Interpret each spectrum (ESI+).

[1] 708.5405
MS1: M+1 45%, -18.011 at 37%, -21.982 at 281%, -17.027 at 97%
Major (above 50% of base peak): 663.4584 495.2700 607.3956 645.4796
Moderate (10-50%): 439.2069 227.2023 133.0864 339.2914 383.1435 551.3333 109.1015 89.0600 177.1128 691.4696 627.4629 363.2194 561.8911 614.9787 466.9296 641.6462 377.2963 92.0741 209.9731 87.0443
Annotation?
Ion formula probably C39H75NNaO8+. Another ion of the same compound would help confirm this. It comes off at 3.4 min. CE 35.

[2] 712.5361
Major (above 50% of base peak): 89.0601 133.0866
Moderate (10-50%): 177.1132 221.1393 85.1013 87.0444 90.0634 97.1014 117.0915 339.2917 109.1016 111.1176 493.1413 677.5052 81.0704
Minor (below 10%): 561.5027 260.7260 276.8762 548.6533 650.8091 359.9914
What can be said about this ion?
Ion formula probably C40H74NO9+. This scan alone may not settle the call. Confidence 0.70. The spectrum may be mixed. It comes off at 3.5 min. CE 35.
Assigned peaks: 81.0704 C6H9+; 85.1013 C6H13+; 87.0444 C4H7O2+; 97.1014 C7H13+; 109.1016 C8H13+; 117.0915 C6H13O2+; 339.2917 C24H37N+•

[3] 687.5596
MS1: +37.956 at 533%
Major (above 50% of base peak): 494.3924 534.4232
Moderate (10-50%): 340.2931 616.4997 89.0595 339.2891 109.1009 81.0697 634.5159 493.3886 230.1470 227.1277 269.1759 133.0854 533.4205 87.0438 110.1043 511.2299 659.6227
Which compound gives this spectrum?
Ion formula probably C39H76NO8+. The selected precursor is its M+1 isotope peak. It comes off at 3.5 min. CE 35.

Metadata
Sample origin: Homo sapiens
Acquired on: Obitrap ID-X Tribrid
Clinical group: deceased body donor
Material: tibial bone
Decomposition stage: Fresh
Method: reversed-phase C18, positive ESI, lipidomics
Time: 2-10 days (fresh, pre-placement)
Data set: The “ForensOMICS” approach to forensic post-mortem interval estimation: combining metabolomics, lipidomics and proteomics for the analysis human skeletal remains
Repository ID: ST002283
